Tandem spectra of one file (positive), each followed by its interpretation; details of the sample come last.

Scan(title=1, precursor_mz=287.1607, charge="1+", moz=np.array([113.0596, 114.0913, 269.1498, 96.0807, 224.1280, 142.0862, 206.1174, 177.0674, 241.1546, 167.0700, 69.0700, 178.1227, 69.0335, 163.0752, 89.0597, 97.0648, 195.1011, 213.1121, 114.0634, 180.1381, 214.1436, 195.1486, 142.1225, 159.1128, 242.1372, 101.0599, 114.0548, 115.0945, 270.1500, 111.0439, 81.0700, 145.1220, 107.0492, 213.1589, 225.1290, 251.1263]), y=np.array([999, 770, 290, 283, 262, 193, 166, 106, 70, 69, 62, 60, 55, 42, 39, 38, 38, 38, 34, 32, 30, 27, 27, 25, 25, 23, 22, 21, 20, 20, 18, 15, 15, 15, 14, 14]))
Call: Tentative composition C13H23N2O5+. Confidence 0.60. RT = 148 s.
Peaks: 69.0335 C4H5O+ | 69.0700 C5H9+ | 96.0807 C6H10N+ (C7H13NO5 lost) | 113.0596 C6H9O2+ (C7H14N2O3 lost) | 114.0913 C6H12NO+ (C7H11NO4 lost) | 142.0862 C7H12NO2+ (C6H11NO3 lost) | 163.0752 C10H11O2+ (C3H12N2O3 lost) | 167.0700 C9H11O3+ (C4H12N2O2 lost) | 178.1227 C11H16NO+ (C2H7NO4 lost) | 206.1174 C12H16NO2+ (CH7NO3 lost) | 224.1280 C12H18NO3+ (CH5NO2 lost) | 241.1546 C12H21N2O3+ (CH2O2 lost) | 269.1498 C13H21N2O4+ (H2O lost)

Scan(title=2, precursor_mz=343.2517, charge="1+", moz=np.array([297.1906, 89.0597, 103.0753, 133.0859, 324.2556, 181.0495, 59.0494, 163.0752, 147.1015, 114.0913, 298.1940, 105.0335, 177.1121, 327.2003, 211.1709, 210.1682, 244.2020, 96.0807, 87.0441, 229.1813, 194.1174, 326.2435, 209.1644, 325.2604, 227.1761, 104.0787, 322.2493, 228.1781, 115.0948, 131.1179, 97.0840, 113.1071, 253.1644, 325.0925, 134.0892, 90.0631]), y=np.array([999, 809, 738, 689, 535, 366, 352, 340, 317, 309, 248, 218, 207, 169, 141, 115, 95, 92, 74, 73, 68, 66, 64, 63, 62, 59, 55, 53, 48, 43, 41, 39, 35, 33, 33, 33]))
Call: Small ions: 133.0859 C6H13O3+, 114.0913 C6H12NO+, 103.0753 C5H11O2+, 96.0807 C6H10N+, 89.0597 C4H9O2+, 87.0441 C4H7O2+, 59.0494 C3H7O+. Formula: undetermined. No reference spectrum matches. RT = 151 s

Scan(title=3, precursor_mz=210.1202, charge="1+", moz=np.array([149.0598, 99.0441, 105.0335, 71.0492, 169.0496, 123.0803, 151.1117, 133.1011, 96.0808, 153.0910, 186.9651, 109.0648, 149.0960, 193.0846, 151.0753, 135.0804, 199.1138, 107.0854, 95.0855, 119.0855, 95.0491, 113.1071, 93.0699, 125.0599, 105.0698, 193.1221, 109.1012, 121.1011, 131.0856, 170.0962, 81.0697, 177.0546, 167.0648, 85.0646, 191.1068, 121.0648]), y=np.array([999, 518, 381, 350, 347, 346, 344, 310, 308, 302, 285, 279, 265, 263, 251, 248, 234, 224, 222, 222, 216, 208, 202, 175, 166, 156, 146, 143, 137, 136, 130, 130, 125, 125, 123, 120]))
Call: Small ions: 133.1011 C10H13+, 113.1071 C6H13N2+, 99.0441 C5H7O2+, 96.0808 C6H10N+, 85.0646 C5H9O+, 81.0697 C6H9+, 71.0492 C4H7O+. Formula: undetermined. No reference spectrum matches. RT = 156 s

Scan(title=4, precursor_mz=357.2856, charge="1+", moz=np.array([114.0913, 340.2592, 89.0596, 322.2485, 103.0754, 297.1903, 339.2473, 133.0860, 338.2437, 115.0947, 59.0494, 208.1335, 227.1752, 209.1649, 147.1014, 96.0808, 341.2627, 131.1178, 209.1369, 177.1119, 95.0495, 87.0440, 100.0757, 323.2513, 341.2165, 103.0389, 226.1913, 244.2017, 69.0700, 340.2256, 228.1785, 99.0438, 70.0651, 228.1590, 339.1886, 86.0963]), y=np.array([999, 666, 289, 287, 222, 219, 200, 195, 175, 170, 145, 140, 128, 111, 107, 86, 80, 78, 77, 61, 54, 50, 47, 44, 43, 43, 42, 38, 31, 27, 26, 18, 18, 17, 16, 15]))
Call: Tentative composition C18H37N4O3+. Confidence 0.63. RT = 156 s.
Peaks: 59.0494 C3H7O+ | 87.0440 C4H7O2+ | 95.0495 C6H7O+ | 96.0808 C6H10N+ | 100.0757 C5H10NO+ | 103.0389 C4H7O3+ | 103.0754 C5H11O2+ | 114.0913 C6H12NO+ | 131.1178 C6H15N2O+ | 147.1014 C7H15O3+ | 209.1649 C12H21N2O+ (C6H16N2O2 lost) | 226.1913 C12H24N3O+ (C6H13NO2 lost) | 227.1752 C12H23N2O2+ (C6H14N2O lost) | 322.2485 C18H32N3O2+ (H2O + NH3 lost) | 340.2592 C18H34N3O3+ (NH3 lost)
Chance of each structure: 0.22 O=C1CCCCCNC(=O)CCCCCNC(=O)CCCCCN1 as [M+NH4]+ | 0.03 NCCCCCC(=O)NCCCCCC(=O)NCCCCCC(N)=O as [M+H]+ (in silico) | 0.75 none of these

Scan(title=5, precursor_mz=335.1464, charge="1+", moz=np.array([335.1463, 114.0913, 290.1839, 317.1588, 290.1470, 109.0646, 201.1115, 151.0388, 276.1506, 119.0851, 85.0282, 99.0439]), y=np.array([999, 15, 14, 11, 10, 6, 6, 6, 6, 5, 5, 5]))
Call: Tentative composition C16H24NaO6+. This ion alone may not settle the call. RT = 157 s

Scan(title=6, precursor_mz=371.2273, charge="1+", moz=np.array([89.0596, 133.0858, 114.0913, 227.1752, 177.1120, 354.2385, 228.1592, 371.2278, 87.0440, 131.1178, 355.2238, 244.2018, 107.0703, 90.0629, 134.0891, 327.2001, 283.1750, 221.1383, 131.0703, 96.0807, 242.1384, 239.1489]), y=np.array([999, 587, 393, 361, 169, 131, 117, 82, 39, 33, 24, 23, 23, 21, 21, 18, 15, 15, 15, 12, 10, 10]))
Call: Tentative composition C16H35O9+. May be an in-source fragment. Confidence 0.64. RT = 163 s.
Peaks: 89.0596 C4H9O2+ | 133.0858 C6H13O3+ | 177.1120 C8H17O4+ (C8H18O5 lost) | 371.2278 C16H35O9+ precursor

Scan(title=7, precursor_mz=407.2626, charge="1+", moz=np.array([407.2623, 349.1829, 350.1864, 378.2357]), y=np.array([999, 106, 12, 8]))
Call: Tentative composition C19H36N4NaO4+. This ion alone may not settle the call. RT = 163 s

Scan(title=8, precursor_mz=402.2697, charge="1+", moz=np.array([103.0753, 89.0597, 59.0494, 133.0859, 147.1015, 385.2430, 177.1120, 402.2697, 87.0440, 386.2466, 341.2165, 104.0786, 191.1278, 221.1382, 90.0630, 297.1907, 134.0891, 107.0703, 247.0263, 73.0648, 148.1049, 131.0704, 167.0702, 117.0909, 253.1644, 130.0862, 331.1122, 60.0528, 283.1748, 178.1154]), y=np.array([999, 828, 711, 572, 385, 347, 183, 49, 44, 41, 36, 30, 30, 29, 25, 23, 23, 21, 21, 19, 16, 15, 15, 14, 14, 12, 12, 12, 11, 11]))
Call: [M+NH4]+ of C17H36O9, probably COCCOCCOCCOCCOCCOCCOCCOCCO. Likely class: Organooxygen compounds. Confidence 0.76. RT = 176 s.
Peaks: 59.0494 C3H7O+ | 87.0440 C4H7O2+ | 89.0597 C4H9O2+ | 103.0753 C5H11O2+ (*CCOCCOC) | 133.0859 C6H13O3+ | 147.1015 C7H15O3+ (*CCOCCOCCOC) | 177.1120 C8H17O4+ | 385.2430 C17H37O9+ (NH3 lost) | 402.2697 C17H40NO9+ precursor
Chance of each structure for C17H36O9 [M+NH4]+: 0.76 COCCOCCOCCOCCOCCOCCOCCOCCO | 0.24 none of these

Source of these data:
Source given for the study: built environment
Acquired on: Q Exactive
This injection: material: cloth surface swab; setting: office building; extract: 50% ethanol; method: C18 positive ESI Q Exactive Plus; surface location: couch_Rarmrest
Dataset: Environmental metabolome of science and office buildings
